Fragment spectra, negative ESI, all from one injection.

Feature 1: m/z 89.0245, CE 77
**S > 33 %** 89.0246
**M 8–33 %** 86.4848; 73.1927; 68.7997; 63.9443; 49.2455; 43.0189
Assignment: Losses from the precursor: CH2O2 to 43.0189. The ion is C3H5O3-. RT = 4.0 min

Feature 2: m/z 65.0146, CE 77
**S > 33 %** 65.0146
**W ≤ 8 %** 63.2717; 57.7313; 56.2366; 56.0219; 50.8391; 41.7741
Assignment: The ion is C3HN2-. A better scan would help confirm this. RT = 4.0 min

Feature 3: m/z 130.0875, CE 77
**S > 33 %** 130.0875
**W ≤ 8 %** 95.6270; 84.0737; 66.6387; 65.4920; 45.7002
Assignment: The ion is C6H12NO2-. A better scan would help confirm this. RT = 4.0 min

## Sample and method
Source: Escherichia coli
Mass spectrometer: Thermo Orbitrap Exploris 240
Dose: 4x MIC
Time: 0 h
Strain: clinical isolate
Material: bacterial cell pellet
Title: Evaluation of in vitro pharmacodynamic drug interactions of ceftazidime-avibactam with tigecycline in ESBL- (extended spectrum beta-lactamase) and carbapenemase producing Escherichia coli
